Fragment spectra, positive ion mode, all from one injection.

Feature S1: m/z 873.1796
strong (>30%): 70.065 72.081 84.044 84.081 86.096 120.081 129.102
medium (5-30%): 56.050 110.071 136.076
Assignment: Fragments with one fitting formula: 136.076 C8H10NO+, 120.081 C8H10N+, 110.071 C5H8N3+, 86.096 C5H12N+, 84.081 C5H10N+, 84.044 C4H6NO+, 72.081 C4H10N+, 70.065 C4H8N+, 56.050 C3H6N+. Commonly read as 120.081 (phenylalanine immonium), 110.071 (histidine immonium), 86.096 (leucine or isoleucine immonium), though other structures fit. Formula: undetermined. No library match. Retention time: 5.1 min.

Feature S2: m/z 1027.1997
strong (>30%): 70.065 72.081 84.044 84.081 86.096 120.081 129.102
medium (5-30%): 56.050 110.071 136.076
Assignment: Fragments with one fitting formula: 136.076 C8H10NO+, 120.081 C8H10N+, 110.071 C5H8N3+, 86.096 C5H12N+, 84.081 C5H10N+, 84.044 C4H6NO+, 72.081 C4H10N+, 70.065 C4H8N+, 56.050 C3H6N+. Commonly read as 136.076 (tyrosine immonium), 120.081 (phenylalanine immonium), 110.071 (histidine immonium), though other structures fit. Formula: undetermined. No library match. Retention time: 5.1 min.

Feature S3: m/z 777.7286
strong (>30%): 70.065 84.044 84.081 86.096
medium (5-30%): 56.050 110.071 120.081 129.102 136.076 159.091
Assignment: Fragments with one fitting formula: 159.091 C10H11N2+, 136.076 C8H10NO+, 120.081 C8H10N+, 110.071 C5H8N3+, 86.096 C5H12N+, 84.081 C5H10N+, 84.044 C4H6NO+, 70.065 C4H8N+, 56.050 C3H6N+. Commonly read as 159.091 (tryptophan immonium), 136.076 (tyrosine immonium), 120.081 (phenylalanine immonium), though other structures fit. Formula: undetermined. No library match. Retention time: 5.0 min.

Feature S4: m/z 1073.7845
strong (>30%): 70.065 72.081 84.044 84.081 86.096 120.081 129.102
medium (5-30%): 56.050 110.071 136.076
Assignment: Fragments with one fitting formula: 136.076 C8H10NO+, 120.081 C8H10N+, 110.071 C5H8N3+, 86.096 C5H12N+, 84.081 C5H10N+, 84.044 C4H6NO+, 72.081 C4H10N+, 70.065 C4H8N+, 56.050 C3H6N+. Commonly read as 136.076 (tyrosine immonium), 120.081 (phenylalanine immonium), 110.071 (histidine immonium), though other structures fit. Formula: undetermined. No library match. Retention time: 5.1 min.

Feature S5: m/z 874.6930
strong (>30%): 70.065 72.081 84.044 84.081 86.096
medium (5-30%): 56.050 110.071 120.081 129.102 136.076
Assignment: Fragments with one fitting formula: 136.076 C8H10NO+, 120.081 C8H10N+, 110.071 C5H8N3+, 86.096 C5H12N+, 84.081 C5H10N+, 84.044 C4H6NO+, 72.081 C4H10N+, 70.065 C4H8N+, 56.050 C3H6N+. Commonly read as 136.076 (tyrosine immonium), 120.081 (phenylalanine immonium), 110.071 (histidine immonium), though other structures fit. Formula: undetermined. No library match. Retention time: 5.1 min.

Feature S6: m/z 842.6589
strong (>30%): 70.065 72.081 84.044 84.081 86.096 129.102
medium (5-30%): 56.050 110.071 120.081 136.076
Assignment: Fragments with one fitting formula: 136.076 C8H10NO+, 120.081 C8H10N+, 110.071 C5H8N3+, 86.096 C5H12N+, 84.081 C5H10N+, 84.044 C4H6NO+, 72.081 C4H10N+, 70.065 C4H8N+, 56.050 C3H6N+. Commonly read as 136.076 (tyrosine immonium), 120.081 (phenylalanine immonium), 110.071 (histidine immonium), though other structures fit. Formula: undetermined. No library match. Retention time: 5.1 min.

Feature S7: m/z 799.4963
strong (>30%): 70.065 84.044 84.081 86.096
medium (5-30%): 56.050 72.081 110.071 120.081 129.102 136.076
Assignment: Fragments with one fitting formula: 136.076 C8H10NO+, 120.081 C8H10N+, 110.071 C5H8N3+, 86.096 C5H12N+, 84.081 C5H10N+, 84.044 C4H6NO+, 72.081 C4H10N+, 70.065 C4H8N+, 56.050 C3H6N+. Commonly read as 136.076 (tyrosine immonium), 120.081 (phenylalanine immonium), 110.071 (histidine immonium), though other structures fit. Formula: undetermined. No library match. Retention time: 5.0 min.

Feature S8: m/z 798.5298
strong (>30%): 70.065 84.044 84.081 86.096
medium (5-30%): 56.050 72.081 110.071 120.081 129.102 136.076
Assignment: Fragments with one fitting formula: 136.076 C8H10NO+, 120.081 C8H10N+, 110.071 C5H8N3+, 86.096 C5H12N+, 84.081 C5H10N+, 84.044 C4H6NO+, 72.081 C4H10N+, 70.065 C4H8N+, 56.050 C3H6N+. Commonly read as 136.076 (tyrosine immonium), 120.081 (phenylalanine immonium), 110.071 (histidine immonium), though other structures fit. Formula: undetermined. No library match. Retention time: 5.1 min.

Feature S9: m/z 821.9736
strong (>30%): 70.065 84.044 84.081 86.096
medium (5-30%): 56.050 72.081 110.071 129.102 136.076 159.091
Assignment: Fragments with one fitting formula: 159.091 C10H11N2+, 136.076 C8H10NO+, 110.071 C5H8N3+, 86.096 C5H12N+, 84.081 C5H10N+, 84.044 C4H6NO+, 72.081 C4H10N+, 70.065 C4H8N+, 56.050 C3H6N+. Commonly read as 136.076 (tyrosine immonium), 110.071 (histidine immonium), 86.096 (leucine or isoleucine immonium), though other structures fit. Formula: undetermined. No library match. Retention time: 5.0 min.

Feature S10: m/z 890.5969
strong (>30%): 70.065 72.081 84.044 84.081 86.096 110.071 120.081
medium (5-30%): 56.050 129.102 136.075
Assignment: Ion formula probably C50H84NO12+. Another ion of the same compound would help confirm this. Retention time: 5.1 min.
Assigned peaks: 56.050 C3H6N+; 70.065 C4H8N+; 72.081 C4H10N+; 84.044 C4H6NO+; 84.081 C5H10N+; 86.096 C5H12N+; 120.081 C8H10N+; 136.075 C8H10NO+

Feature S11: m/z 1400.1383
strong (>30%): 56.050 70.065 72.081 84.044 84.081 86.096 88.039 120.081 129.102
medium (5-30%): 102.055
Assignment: Fragments with one fitting formula: 120.081 C8H10N+, 102.055 C4H8NO2+, 88.039 C3H6NO2+, 86.096 C5H12N+, 84.081 C5H10N+, 84.044 C4H6NO+, 72.081 C4H10N+, 70.065 C4H8N+, 56.050 C3H6N+. Commonly read as 120.081 (phenylalanine immonium), 86.096 (leucine or isoleucine immonium), 84.081 (lysine or pipecolate immonium), though other structures fit. Formula: undetermined. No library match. Retention time: 5.1 min.

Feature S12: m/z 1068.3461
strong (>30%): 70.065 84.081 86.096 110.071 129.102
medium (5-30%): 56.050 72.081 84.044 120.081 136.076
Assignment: Fragments with one fitting formula: 136.076 C8H10NO+, 120.081 C8H10N+, 110.071 C5H8N3+, 86.096 C5H12N+, 84.081 C5H10N+, 84.044 C4H6NO+, 72.081 C4H10N+, 70.065 C4H8N+, 56.050 C3H6N+. Commonly read as 136.076 (tyrosine immonium), 120.081 (phenylalanine immonium), 110.071 (histidine immonium), though other structures fit. Formula: undetermined. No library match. Retention time: 5.1 min.

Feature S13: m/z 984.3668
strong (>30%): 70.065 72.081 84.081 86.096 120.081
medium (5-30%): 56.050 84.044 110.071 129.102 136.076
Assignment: Fragments with one fitting formula: 136.076 C8H10NO+, 120.081 C8H10N+, 110.071 C5H8N3+, 86.096 C5H12N+, 84.081 C5H10N+, 84.044 C4H6NO+, 72.081 C4H10N+, 70.065 C4H8N+, 56.050 C3H6N+. Commonly read as 136.076 (tyrosine immonium), 120.081 (phenylalanine immonium), 110.071 (histidine immonium), though other structures fit. Formula: undetermined. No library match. Retention time: 5.1 min.

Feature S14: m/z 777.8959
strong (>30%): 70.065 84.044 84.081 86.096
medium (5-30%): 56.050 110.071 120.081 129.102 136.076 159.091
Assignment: Fragments with one fitting formula: 159.091 C10H11N2+, 136.076 C8H10NO+, 120.081 C8H10N+, 110.071 C5H8N3+, 86.096 C5H12N+, 84.081 C5H10N+, 84.044 C4H6NO+, 70.065 C4H8N+, 56.050 C3H6N+. Commonly read as 159.091 (tryptophan immonium), 136.076 (tyrosine immonium), 110.071 (histidine immonium), though other structures fit. Formula: undetermined. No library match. Retention time: 5.0 min.

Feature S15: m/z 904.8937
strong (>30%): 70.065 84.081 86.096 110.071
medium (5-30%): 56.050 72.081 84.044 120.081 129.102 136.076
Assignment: Fragments with one fitting formula: 136.076 C8H10NO+, 120.081 C8H10N+, 110.071 C5H8N3+, 86.096 C5H12N+, 84.081 C5H10N+, 84.044 C4H6NO+, 72.081 C4H10N+, 70.065 C4H8N+, 56.050 C3H6N+. Commonly read as 136.076 (tyrosine immonium), 120.081 (phenylalanine immonium), 110.071 (histidine immonium), though other structures fit. Formula: undetermined. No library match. Retention time: 4.9 min.

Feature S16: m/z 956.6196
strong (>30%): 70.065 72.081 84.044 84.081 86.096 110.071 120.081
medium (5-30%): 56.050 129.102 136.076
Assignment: Fragments with one fitting formula: 136.076 C8H10NO+, 120.081 C8H10N+, 110.071 C5H8N3+, 86.096 C5H12N+, 84.081 C5H10N+, 84.044 C4H6NO+, 72.081 C4H10N+, 70.065 C4H8N+, 56.050 C3H6N+. Commonly read as 136.076 (tyrosine immonium), 120.081 (phenylalanine immonium), 110.071 (histidine immonium), though other structures fit. Formula: undetermined. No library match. Retention time: 5.1 min.

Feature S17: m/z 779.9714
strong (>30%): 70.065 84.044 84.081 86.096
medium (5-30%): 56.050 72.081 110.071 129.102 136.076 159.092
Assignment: Fragments with one fitting formula: 159.092 C10H11N2+, 136.076 C8H10NO+, 110.071 C5H8N3+, 86.096 C5H12N+, 84.081 C5H10N+, 84.044 C4H6NO+, 72.081 C4H10N+, 70.065 C4H8N+, 56.050 C3H6N+. Commonly read as 136.076 (tyrosine immonium), 110.071 (histidine immonium), 86.096 (leucine or isoleucine immonium), though other structures fit. Formula: undetermined. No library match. Retention time: 5.0 min.

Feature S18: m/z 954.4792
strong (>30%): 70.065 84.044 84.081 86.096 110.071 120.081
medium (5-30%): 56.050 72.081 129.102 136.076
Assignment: Fragments with one fitting formula: 136.076 C8H10NO+, 120.081 C8H10N+, 110.071 C5H8N3+, 86.096 C5H12N+, 84.081 C5H10N+, 84.044 C4H6NO+, 72.081 C4H10N+, 70.065 C4H8N+, 56.050 C3H6N+. Commonly read as 120.081 (phenylalanine immonium), 110.071 (histidine immonium), 86.096 (leucine or isoleucine immonium), though other structures fit. Formula: undetermined. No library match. Retention time: 5.1 min.

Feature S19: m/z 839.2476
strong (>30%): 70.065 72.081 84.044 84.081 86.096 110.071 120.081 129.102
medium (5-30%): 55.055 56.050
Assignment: Fragments with one fitting formula: 120.081 C8H10N+, 110.071 C5H8N3+, 86.096 C5H12N+, 84.081 C5H10N+, 84.044 C4H6NO+, 72.081 C4H10N+, 70.065 C4H8N+, 56.050 C3H6N+, 55.055 C4H7+. Commonly read as 120.081 (phenylalanine immonium), 110.071 (histidine immonium), 86.096 (leucine or isoleucine immonium), though other structures fit. Formula: undetermined. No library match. Retention time: 5.0 min.

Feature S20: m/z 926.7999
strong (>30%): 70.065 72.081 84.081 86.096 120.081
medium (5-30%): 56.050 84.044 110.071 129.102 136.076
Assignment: Fragments with one fitting formula: 136.076 C8H10NO+, 120.081 C8H10N+, 110.071 C5H8N3+, 86.096 C5H12N+, 84.081 C5H10N+, 84.044 C4H6NO+, 72.081 C4H10N+, 70.065 C4H8N+, 56.050 C3H6N+. Commonly read as 136.076 (tyrosine immonium), 120.081 (phenylalanine immonium), 110.071 (histidine immonium), though other structures fit. Formula: undetermined. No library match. Retention time: 5.1 min.

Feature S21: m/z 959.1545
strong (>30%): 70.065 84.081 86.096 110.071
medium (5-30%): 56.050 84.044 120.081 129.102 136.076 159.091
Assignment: Fragments with one fitting formula: 159.091 C10H11N2+, 136.076 C8H10NO+, 120.081 C8H10N+, 110.071 C5H8N3+, 86.096 C5H12N+, 84.081 C5H10N+, 84.044 C4H6NO+, 70.065 C4H8N+, 56.050 C3H6N+. Commonly read as 136.076 (tyrosine immonium), 110.071 (histidine immonium), 86.096 (leucine or isoleucine immonium), though other structures fit. Formula: undetermined. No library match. Retention time: 5.0 min.

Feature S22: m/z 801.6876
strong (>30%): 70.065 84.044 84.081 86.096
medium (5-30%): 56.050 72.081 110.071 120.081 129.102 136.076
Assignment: Fragments with one fitting formula: 136.076 C8H10NO+, 120.081 C8H10N+, 110.071 C5H8N3+, 86.096 C5H12N+, 84.081 C5H10N+, 84.044 C4H6NO+, 72.081 C4H10N+, 70.065 C4H8N+, 56.050 C3H6N+. Commonly read as 136.076 (tyrosine immonium), 120.081 (phenylalanine immonium), 110.071 (histidine immonium), though other structures fit. Formula: undetermined. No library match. Retention time: 5.0 min.

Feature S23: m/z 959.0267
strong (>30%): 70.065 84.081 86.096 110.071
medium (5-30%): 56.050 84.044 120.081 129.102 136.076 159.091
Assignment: Fragments with one fitting formula: 159.091 C10H11N2+, 136.076 C8H10NO+, 120.081 C8H10N+, 110.071 C5H8N3+, 86.096 C5H12N+, 84.081 C5H10N+, 84.044 C4H6NO+, 70.065 C4H8N+, 56.050 C3H6N+. Commonly read as 159.091 (tryptophan immonium), 136.076 (tyrosine immonium), 120.081 (phenylalanine immonium), though other structures fit. Formula: undetermined. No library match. Retention time: 5.0 min.

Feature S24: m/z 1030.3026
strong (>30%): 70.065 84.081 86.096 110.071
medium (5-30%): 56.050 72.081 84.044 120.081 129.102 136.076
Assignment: Fragments with one fitting formula: 136.076 C8H10NO+, 120.081 C8H10N+, 110.071 C5H8N3+, 86.096 C5H12N+, 84.081 C5H10N+, 84.044 C4H6NO+, 72.081 C4H10N+, 70.065 C4H8N+, 56.050 C3H6N+. Commonly read as 136.076 (tyrosine immonium), 120.081 (phenylalanine immonium), 110.071 (histidine immonium), though other structures fit. Formula: undetermined. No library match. Retention time: 5.1 min.

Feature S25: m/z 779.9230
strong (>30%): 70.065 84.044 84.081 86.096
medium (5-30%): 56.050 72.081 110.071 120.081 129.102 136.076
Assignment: Fragments with one fitting formula: 136.076 C8H10NO+, 120.081 C8H10N+, 110.071 C5H8N3+, 86.096 C5H12N+, 84.081 C5H10N+, 84.044 C4H6NO+, 72.081 C4H10N+, 70.065 C4H8N+, 56.050 C3H6N+. Commonly read as 136.076 (tyrosine immonium), 110.071 (histidine immonium), 84.081 (lysine or pipecolate immonium), though other structures fit. Formula: undetermined. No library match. Retention time: 5.1 min.

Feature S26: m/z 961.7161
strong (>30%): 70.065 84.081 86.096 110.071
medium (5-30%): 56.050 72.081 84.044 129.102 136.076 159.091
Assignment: Fragments with one fitting formula: 159.091 C10H11N2+, 136.076 C8H10NO+, 110.071 C5H8N3+, 86.096 C5H12N+, 84.081 C5H10N+, 84.044 C4H6NO+, 72.081 C4H10N+, 70.065 C4H8N+, 56.050 C3H6N+. Commonly read as 136.076 (tyrosine immonium), 110.071 (histidine immonium), 86.096 (leucine or isoleucine immonium), though other structures fit. Formula: undetermined. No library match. Retention time: 5.0 min.

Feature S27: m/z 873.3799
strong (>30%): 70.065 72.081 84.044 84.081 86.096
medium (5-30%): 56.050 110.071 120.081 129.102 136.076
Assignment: Fragments with one fitting formula: 136.076 C8H10NO+, 120.081 C8H10N+, 110.071 C5H8N3+, 86.096 C5H12N+, 84.081 C5H10N+, 84.044 C4H6NO+, 72.081 C4H10N+, 70.065 C4H8N+, 56.050 C3H6N+. Commonly read as 136.076 (tyrosine immonium), 120.081 (phenylalanine immonium), 110.071 (histidine immonium), though other structures fit. Formula: undetermined. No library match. Retention time: 5.1 min.

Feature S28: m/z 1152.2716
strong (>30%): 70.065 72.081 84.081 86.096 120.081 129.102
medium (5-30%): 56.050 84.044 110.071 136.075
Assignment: Fragments with one fitting formula: 136.075 C8H10NO+, 120.081 C8H10N+, 110.071 C5H8N3+, 86.096 C5H12N+, 84.081 C5H10N+, 84.044 C4H6NO+, 72.081 C4H10N+, 70.065 C4H8N+, 56.050 C3H6N+. Commonly read as 136.075 (tyrosine immonium), 120.081 (phenylalanine immonium), 110.071 (histidine immonium), though other structures fit. Formula: undetermined. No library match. Retention time: 5.1 min.

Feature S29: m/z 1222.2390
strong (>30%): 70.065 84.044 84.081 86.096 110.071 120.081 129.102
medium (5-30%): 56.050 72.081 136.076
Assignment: Fragments with one fitting formula: 136.076 C8H10NO+, 120.081 C8H10N+, 110.071 C5H8N3+, 86.096 C5H12N+, 84.081 C5H10N+, 84.044 C4H6NO+, 72.081 C4H10N+, 70.065 C4H8N+, 56.050 C3H6N+. Commonly read as 136.076 (tyrosine immonium), 120.081 (phenylalanine immonium), 110.071 (histidine immonium), though other structures fit. Formula: undetermined. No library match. Retention time: 5.0 min.

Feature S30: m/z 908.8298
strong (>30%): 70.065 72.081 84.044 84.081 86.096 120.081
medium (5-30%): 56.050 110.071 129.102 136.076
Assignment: Fragments with one fitting formula: 136.076 C8H10NO+, 120.081 C8H10N+, 110.071 C5H8N3+, 86.096 C5H12N+, 84.081 C5H10N+, 84.044 C4H6NO+, 72.081 C4H10N+, 70.065 C4H8N+, 56.050 C3H6N+. Commonly read as 136.076 (tyrosine immonium), 120.081 (phenylalanine immonium), 110.071 (histidine immonium), though other structures fit. Formula: undetermined. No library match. Retention time: 5.1 min.

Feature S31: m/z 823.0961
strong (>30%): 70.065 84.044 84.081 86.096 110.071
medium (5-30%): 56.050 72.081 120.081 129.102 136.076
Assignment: Fragments with one fitting formula: 136.076 C8H10NO+, 120.081 C8H10N+, 110.071 C5H8N3+, 86.096 C5H12N+, 84.081 C5H10N+, 84.044 C4H6NO+, 72.081 C4H10N+, 70.065 C4H8N+, 56.050 C3H6N+. Commonly read as 136.076 (tyrosine immonium), 120.081 (phenylalanine immonium), 110.071 (histidine immonium), though other structures fit. Formula: undetermined. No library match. Retention time: 5.0 min.

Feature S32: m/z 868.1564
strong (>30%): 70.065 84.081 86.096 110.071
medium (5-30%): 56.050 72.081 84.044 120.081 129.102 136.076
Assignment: Fragments with one fitting formula: 136.076 C8H10NO+, 120.081 C8H10N+, 110.071 C5H8N3+, 86.096 C5H12N+, 84.081 C5H10N+, 84.044 C4H6NO+, 72.081 C4H10N+, 70.065 C4H8N+, 56.050 C3H6N+. Commonly read as 136.076 (tyrosine immonium), 120.081 (phenylalanine immonium), 110.071 (histidine immonium), though other structures fit. Formula: undetermined. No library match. Retention time: 5.0 min.

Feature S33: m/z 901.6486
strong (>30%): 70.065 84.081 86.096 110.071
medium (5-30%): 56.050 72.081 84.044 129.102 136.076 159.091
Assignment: Fragments with one fitting formula: 159.091 C10H11N2+, 136.076 C8H10NO+, 110.071 C5H8N3+, 86.096 C5H12N+, 84.081 C5H10N+, 84.044 C4H6NO+, 72.081 C4H10N+, 70.065 C4H8N+, 56.050 C3H6N+. Commonly read as 136.076 (tyrosine immonium), 110.071 (histidine immonium), 86.096 (leucine or isoleucine immonium), though other structures fit. Formula: undetermined. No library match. Retention time: 5.0 min.

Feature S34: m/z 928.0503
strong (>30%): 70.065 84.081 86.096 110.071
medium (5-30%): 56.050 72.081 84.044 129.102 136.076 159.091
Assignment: Fragments with one fitting formula: 159.091 C10H11N2+, 136.076 C8H10NO+, 110.071 C5H8N3+, 86.096 C5H12N+, 84.081 C5H10N+, 84.044 C4H6NO+, 72.081 C4H10N+, 70.065 C4H8N+, 56.050 C3H6N+. Commonly read as 159.091 (tryptophan immonium), 136.076 (tyrosine immonium), 110.071 (histidine immonium), though other structures fit. Formula: undetermined. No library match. Retention time: 5.0 min.

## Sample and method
Organism: Mus musculus
MS platform: Q Exactive
Preparation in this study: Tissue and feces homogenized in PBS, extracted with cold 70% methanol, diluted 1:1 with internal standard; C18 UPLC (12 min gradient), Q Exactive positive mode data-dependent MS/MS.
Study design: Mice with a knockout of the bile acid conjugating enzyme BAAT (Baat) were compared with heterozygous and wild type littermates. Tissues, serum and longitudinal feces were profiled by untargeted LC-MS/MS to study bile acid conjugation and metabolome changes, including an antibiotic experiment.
Genotype: wild type
Extract: 70% methanol
Material: feces
Project: BAAT knockout mouse metabolome
